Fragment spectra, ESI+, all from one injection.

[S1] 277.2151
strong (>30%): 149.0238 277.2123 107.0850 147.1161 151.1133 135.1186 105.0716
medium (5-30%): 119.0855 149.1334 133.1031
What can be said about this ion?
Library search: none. Formula: undetermined. Small ions: 149.1334 C11H17+, 119.0855 C9H11+. RT = 7.0 min

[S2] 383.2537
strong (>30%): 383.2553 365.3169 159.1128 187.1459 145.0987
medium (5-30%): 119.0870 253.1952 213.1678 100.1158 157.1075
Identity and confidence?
The ion is C25H35O3+. This scan alone may not settle the call. Some main peaks are unassigned, so the spectrum may be mixed. RT = 7.1 min

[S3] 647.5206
strong (>30%): 335.2536 [C19H36NaO3+]
medium (5-30%): 336.2572 331.2227 [C19H32NaO3+] 332.2258
weak (<5%): 333.2299 337.2595
Identity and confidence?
The ion is C38H72NaO6+. This scan alone may not settle the call. (p = 0.92). RT = 7.1 min

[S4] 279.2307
strong (>30%): 149.0223 107.0866 [C8H11+] 95.0863 [C7H11+] 109.0999 [C8H13+] 121.1024 [C9H13+] 147.1173 [C11H15+] 135.1164 [C10H15+]
medium (5-30%): 175.1475 [C13H19+] 119.0853 [C9H11+] 153.1271 [C10H17O+]
Best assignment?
The ion is C18H31O2+. (p = 0.95). RT = 7.3 min

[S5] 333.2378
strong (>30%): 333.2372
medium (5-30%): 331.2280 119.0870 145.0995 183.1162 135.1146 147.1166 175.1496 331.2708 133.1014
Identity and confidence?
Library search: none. Formula: undetermined. Small ions: 147.1166 C11H15+, 133.1014 C10H13+. RT = 7.3 min

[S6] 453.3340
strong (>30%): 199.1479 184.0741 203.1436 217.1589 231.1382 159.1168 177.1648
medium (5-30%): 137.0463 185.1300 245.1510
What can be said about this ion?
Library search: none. Formula: undetermined. Small ions: 159.1168 C12H15+. RT = 7.4 min

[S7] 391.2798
strong (>30%): 391.2793 [C22H40NaO4+ (precursor)] 209.1161
medium (5-30%): 389.2579 184.0717
weak (<5%): 210.1188 210.0972 145.1087 175.1492 [C13H19+] 95.0814 291.1946 [C16H28NaO3+]
Identity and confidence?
Best ion formula, uncertain: C22H40NaO4+. (p = 0.54). RT = 7.5 min

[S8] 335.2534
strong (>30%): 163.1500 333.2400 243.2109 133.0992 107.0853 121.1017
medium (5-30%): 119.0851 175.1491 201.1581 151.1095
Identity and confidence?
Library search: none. Formula: undetermined. Small ions: 121.1017 C9H13+, 107.0853 C8H11+. RT = 7.5 min

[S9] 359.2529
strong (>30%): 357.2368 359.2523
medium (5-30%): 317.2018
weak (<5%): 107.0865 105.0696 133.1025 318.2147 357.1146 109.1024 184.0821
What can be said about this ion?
Best ion formula, uncertain: C21H36NaO3+. This scan alone may not settle the call. RT = 7.5 min

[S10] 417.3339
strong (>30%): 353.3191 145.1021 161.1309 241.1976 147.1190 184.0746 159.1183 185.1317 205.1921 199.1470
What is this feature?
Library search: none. Formula: undetermined. Neutral losses: CH2O2 + H2O to 353.3191. Small ions: 145.1021 C11H13+. RT = 7.6 min

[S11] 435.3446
strong (>30%): 353.3192 [C26H41+ (loss of CH6O4)] 145.1014 [C11H13+] 371.3309 [C26H43O+ (loss of CH2O2 + H2O)] 398.3384 147.1200 416.3478 159.1158 [C12H15+] 399.3239 [C27H43O2+ (loss of 2 H2O)] 354.3219 381.3114
Annotation?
Likely formula C27H46O4 ([M+H]+, ion C27H47O4+). (p = 0.89). RT = 7.6 min

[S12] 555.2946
strong (>30%): 203.0709 149.0241 [C8H5O3+] 159.0811 [C11H11O+]
medium (5-30%): 204.0716 185.0607 150.0244 184.0705 175.0370 [C8H8NaO3+] 377.3408
weak (<5%): 160.0869
What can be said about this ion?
Best ion formula, uncertain: C27H48NaO8S+. This scan alone may not settle the call. (p = 0.68). RT = 7.7 min

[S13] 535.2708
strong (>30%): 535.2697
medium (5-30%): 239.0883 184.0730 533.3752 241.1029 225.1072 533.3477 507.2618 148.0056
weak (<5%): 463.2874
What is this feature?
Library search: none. Formula: undetermined. RT = 7.7 min

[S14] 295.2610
strong (>30%): 95.0848 [C7H11+] 147.1162 [C11H15+] 119.0859 [C9H11+] 109.1007 [C8H13+] 245.2242 [C18H29+ (loss of CH6O2)] 105.0700 [C8H9+] 107.0862 [C8H11+] 161.1323 [C12H17+] 133.0993 149.1336 [C11H17+]
Best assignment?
Likely formula C19H34O2 ([M+H]+, ion C19H35O2+). (p = 0.82). RT = 8.0 min

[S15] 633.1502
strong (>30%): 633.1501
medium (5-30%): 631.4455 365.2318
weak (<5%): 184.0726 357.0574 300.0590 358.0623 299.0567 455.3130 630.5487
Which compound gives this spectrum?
Reads as siloxane background ion. This scan alone may not settle the call. (p = 0.90). RT = 8.2 min

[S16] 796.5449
strong (>30%): 184.0730
medium (5-30%): 611.4640 613.4787 737.4727 [C39H71NaO9P+ (loss of C3H9N)] 735.4567 612.4655 615.4938 614.4838 146.9816 [C2H5NaO4P+] 796.5465 [C42H80NNaO9P+ (precursor)]
Which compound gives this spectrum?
Best ion formula, uncertain: C42H80NNaO9P+. (p = 0.64). RT = 8.2 min

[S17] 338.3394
strong (>30%): 135.1168 [C10H15+] 338.3384 [C22H44NO+ (precursor)] 121.1015 [C9H13+] 125.0959 [C8H13O+] 149.1344 97.1023 [C7H13+] 109.1011 [C8H13+] 114.0926 [C6H12NO+] 100.0758 [C5H10NO+] 107.0862 [C8H11+]
Identity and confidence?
Tentatively the lipid FA 22:1 amide (C22H43NO, [M+H]+). (p = 0.64). RT = 8.3 min

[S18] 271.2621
strong (>30%): 271.2617 [C17H35O2+ (precursor)] 103.0764 [C5H11O2+] 117.0901 [C6H13O2+]
medium (5-30%): 131.1082 95.0841 135.1169 [C10H15+] 97.1020 [C7H13+] 149.1326 [C11H17+] 121.1029 107.0872
What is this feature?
[M+H]+ of C17H34O2; a weak lead is Methyl hexadecanoate, CCCCCCCCCCCCCCCC(=O)OC or something close to it. This scan alone may not settle the call. (p = 0.58). RT = 8.3 min.
Ranked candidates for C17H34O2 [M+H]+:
25% Methyl hexadecanoate, CCCCCCCCCCCCCCCC(=O)OC
75% something else

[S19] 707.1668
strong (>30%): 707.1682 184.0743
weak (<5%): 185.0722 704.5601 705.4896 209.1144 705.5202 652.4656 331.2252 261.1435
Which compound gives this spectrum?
Reads as siloxane background ion. This scan alone may not settle the call. (p = 0.93). RT = 8.6 min

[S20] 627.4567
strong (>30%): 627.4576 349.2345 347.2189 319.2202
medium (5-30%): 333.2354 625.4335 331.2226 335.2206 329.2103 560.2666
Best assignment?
Best ion formula, uncertain: C39H63O6+. This scan alone may not settle the call. RT = 8.6 min

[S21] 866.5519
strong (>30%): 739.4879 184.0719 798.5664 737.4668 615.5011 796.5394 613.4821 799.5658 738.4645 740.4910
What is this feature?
Best ion formula, uncertain: C45H82NNaO11P+. This ion alone may not settle the call. (p = 0.69). RT = 8.6 min

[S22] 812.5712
strong (>30%): 184.0733 [C5H15NO4P+]
medium (5-30%): 629.5159 146.9814 753.5018 [C42H74O9P+ (loss of C3H9N)] 630.5087 [C39H68NO5+] 185.0730 812.5705 [C45H83NO9P+ (precursor)] 754.4951 [C41H73NO9P+ (loss of C4H10)]
weak (<5%): 641.5076 [C34H74O8P+] 627.4938
What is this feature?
Best ion formula, uncertain: C45H83NO9P+. RT = 8.7 min

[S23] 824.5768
strong (>30%): 641.5091 184.0735 765.5034 [C41H75NaO9P+ (loss of C3H9N)] 642.5115 824.5807 [C44H84NNaO9P+ (precursor)]
medium (5-30%): 766.5023 [C40H74NNaO9P+ (loss of C4H10)] 146.9824 [C2H5NaO4P+] 645.5033 643.5163 639.4913
What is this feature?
Tentatively the lipid PC 36:2;O (C44H84NO9P, [M+Na]+). (p = 0.53). RT = 8.7 min

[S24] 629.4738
strong (>30%): 629.4724 [C37H66NaO6+ (precursor)] 349.2331 [C19H34NaO4+]
medium (5-30%): 627.4565 331.2220 [C19H32NaO3+] 350.2288 319.2214 333.2364 347.2093 321.2334 235.1338 [C14H19O3+]
What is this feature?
Best ion formula, uncertain: C37H66NaO6+. This ion alone may not settle the call. (p = 0.52). RT = 8.8 min

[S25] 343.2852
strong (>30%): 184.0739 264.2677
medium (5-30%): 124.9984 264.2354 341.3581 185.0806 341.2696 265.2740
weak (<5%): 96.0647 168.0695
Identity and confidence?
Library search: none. Ranked ion formulas (unconfirmed): C21H35N4+ 0.11. RT = 8.9 min

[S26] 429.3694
strong (>30%): 165.0920 [C10H13O2+] 205.1225 [C13H17O2+]
medium (5-30%): 163.1094 191.1046 166.0940 177.0936 233.1571 158.9688 399.3460 175.1001
Which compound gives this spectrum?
The ion is C29H49O2+. This scan alone may not settle the call. (p = 0.95). RT = 8.9 min

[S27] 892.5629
strong (>30%): 264.2649 [C16H35NNa+] 824.5698 765.5048 641.5049 265.2677
medium (5-30%): 825.5702 548.5423 766.5043 282.2812 [C18H36NO+] 642.5133
What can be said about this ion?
Best ion formula, uncertain: C47H84NNaO11P+. This ion alone may not settle the call. (p = 0.68). RT = 8.9 min

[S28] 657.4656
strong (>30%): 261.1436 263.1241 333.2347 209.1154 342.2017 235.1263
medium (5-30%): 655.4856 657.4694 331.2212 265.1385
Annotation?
The ion is C38H66NaO7+. This scan alone may not settle the call. RT = 8.9 min

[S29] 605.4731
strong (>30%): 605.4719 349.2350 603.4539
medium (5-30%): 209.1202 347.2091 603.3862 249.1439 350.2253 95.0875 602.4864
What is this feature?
Best ion formula, uncertain: C37H65O6+. This scan alone may not settle the call. RT = 8.9 min

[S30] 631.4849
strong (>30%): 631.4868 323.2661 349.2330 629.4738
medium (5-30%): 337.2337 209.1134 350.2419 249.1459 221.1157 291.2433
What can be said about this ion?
The ion is C37H68NaO6+. This scan alone may not settle the call. RT = 9.0 min

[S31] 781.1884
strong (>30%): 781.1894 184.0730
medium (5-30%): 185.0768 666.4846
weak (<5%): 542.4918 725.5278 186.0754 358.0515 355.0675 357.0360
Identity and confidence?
Reads as siloxane background ion. This scan alone may not settle the call. (p = 0.93). RT = 9.0 min

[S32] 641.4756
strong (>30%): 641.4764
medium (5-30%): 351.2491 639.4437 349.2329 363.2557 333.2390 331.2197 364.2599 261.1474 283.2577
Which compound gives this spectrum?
Best ion formula, uncertain: C40H65O6+. This scan alone may not settle the call. RT = 9.0 min

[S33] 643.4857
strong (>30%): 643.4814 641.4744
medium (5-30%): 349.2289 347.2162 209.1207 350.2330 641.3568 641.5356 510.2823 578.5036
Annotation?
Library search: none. Ranked ion formulas (unconfirmed): C35H67N2O8+ 0.12. RT = 9.0 min

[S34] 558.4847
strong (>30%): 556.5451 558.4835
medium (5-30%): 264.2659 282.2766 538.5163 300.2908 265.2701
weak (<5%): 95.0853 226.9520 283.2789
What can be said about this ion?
Best ion formula, uncertain: C36H64NO3+. This scan alone may not settle the call. RT = 9.1 min

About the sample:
Source given for the study: animalia
Acquired on: maXis
Preparation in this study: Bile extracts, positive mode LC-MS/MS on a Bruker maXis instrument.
Method: positive mode LC-MS/MS, maXis
Material: bile
Project: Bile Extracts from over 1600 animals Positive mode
Keywords: Bile Acids, Animals, Bile Salts
